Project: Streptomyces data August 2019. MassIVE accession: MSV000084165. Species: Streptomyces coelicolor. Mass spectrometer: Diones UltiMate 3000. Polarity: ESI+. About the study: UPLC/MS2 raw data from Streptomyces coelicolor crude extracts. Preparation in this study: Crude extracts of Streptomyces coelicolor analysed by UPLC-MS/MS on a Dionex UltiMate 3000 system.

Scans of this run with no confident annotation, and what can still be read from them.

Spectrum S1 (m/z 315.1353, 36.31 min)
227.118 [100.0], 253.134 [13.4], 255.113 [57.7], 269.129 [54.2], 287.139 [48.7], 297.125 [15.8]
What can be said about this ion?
C17H19N2O4+; most likely C17H18N2O4 as [M+H]+. No structure assigned.

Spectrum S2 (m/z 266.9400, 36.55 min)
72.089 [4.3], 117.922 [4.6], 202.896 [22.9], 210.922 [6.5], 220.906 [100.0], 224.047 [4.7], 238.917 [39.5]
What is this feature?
Reads as inorganic or metal-containing ion.

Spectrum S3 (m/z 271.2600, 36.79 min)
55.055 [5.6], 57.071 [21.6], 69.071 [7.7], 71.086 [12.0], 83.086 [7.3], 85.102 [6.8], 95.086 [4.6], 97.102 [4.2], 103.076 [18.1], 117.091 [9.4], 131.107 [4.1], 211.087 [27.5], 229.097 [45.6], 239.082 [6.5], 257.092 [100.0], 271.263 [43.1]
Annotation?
Small ions: 71.086 C5H11+, 69.071 C5H9+. No formula scored well. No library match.

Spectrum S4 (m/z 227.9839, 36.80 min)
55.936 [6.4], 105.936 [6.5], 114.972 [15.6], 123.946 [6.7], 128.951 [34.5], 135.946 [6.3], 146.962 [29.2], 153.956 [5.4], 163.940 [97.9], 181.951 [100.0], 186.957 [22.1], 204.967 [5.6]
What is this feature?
Reads as inorganic or metal-containing ion.

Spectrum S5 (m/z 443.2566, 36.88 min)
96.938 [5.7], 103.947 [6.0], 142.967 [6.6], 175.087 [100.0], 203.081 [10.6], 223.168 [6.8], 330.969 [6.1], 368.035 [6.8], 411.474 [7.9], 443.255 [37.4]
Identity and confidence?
Best ion formula, uncertain: C25H35N2O5+. This spectrum alone may not be enough to confirm it.

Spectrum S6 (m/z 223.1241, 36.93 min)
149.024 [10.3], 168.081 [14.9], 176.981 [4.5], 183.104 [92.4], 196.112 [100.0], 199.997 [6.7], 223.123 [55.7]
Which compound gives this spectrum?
Composition C15H15N2+; not identified further. A better scan would help confirm this.

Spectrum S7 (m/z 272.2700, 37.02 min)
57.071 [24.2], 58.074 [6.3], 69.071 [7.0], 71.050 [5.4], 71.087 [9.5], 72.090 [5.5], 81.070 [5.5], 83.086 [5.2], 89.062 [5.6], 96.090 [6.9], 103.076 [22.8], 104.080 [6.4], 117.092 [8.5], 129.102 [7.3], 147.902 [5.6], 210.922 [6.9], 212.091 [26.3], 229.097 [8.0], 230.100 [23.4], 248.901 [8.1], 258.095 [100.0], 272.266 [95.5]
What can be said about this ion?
Small ions: 83.086 C6H11+, 69.071 C5H9+. No formula scored well. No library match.

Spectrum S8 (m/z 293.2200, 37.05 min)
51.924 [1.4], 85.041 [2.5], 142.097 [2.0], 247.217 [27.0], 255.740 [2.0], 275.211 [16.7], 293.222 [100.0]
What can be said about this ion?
Best ion formula, uncertain: C15H30N2NaO2+.

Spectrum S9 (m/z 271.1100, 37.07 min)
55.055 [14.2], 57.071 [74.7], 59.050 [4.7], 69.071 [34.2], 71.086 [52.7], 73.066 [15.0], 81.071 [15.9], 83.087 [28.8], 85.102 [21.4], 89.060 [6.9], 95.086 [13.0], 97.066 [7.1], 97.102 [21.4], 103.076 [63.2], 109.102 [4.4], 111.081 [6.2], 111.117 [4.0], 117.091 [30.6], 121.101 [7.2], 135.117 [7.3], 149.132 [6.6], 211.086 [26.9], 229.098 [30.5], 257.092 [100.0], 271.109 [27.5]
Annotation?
Small ions: 121.101 C9H13+, 117.091 C6H13O2+, 111.081 C7H11O+, 103.076 C5H11O2+, 97.102 C7H13+, 97.066 C6H9O+, 95.086 C7H11+, 89.060 C4H9O2+, 85.102 C6H13+, 83.087 C6H11+, 81.071 C6H9+, 73.066 C4H9O+, 71.086 C5H11+. No formula scored well. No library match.

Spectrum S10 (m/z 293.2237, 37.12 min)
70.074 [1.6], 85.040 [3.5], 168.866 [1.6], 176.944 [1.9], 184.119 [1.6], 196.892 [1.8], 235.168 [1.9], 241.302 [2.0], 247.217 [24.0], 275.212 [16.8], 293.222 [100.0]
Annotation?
Composition C17H29N2O2+; not identified further. A better scan would help confirm this.

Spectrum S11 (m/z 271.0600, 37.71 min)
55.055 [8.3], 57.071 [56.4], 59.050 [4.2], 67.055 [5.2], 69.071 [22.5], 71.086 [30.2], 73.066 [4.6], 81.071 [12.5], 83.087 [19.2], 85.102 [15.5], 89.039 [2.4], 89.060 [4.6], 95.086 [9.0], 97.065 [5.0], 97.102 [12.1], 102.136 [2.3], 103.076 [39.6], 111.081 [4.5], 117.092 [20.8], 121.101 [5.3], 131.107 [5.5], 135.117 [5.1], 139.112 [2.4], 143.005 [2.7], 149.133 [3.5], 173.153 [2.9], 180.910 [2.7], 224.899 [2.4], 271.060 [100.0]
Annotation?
Small ions: 117.092 C6H13O2+, 111.081 C7H11O+, 103.076 C5H11O2+, 97.065 C6H9O+, 89.060 C4H9O2+, 85.102 C6H13+, 83.087 C6H11+, 81.071 C6H9+, 73.066 C4H9O+, 71.086 C5H11+, 67.055 C5H7+. No formula scored well. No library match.

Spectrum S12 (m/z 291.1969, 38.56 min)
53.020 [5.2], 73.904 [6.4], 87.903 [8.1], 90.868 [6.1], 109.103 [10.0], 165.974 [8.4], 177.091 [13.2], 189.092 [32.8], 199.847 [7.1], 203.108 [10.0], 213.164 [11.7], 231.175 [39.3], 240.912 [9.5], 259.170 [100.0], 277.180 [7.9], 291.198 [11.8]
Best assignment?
Composition C18H27O3+; not identified further.

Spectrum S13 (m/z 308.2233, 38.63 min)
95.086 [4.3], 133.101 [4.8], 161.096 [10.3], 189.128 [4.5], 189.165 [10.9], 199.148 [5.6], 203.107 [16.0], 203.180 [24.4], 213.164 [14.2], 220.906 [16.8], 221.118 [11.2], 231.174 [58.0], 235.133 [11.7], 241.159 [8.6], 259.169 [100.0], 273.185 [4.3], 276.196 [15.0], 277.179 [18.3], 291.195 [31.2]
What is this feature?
Composition C18H30NO3+; not identified further. Another ion of the same compound would help confirm this.

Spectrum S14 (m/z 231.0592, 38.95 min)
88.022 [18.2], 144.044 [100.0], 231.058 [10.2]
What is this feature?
[M+H]+ of C12H10N2OS; best candidate, uncertain: 3-(4,5-dihydro-1,3-thiazole-2-carbonyl)-1H-indole, O=C(C1=NCCS1)c1c[nH]c2ccccc12.
Candidates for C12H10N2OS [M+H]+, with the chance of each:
- 0.56 3-(4,5-dihydro-1,3-thiazole-2-carbonyl)-1H-indole, O=C(C1=NCCS1)c1c[nH]c2ccccc12
- 0.44 other
Annotated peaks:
- m/z 231.058 C12H11N2OS+ precursor
- m/z 144.044 C9H6NO+
- m/z 88.022 C3H6NS+

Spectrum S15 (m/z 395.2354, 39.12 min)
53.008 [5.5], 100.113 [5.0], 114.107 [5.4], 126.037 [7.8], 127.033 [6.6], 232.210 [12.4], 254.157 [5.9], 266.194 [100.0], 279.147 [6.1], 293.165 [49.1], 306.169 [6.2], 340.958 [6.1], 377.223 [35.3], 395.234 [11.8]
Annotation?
Best ion formula, uncertain: C24H31N2O3+. May be an in-source fragment. Some main peaks are unassigned, so the spectrum may be mixed.
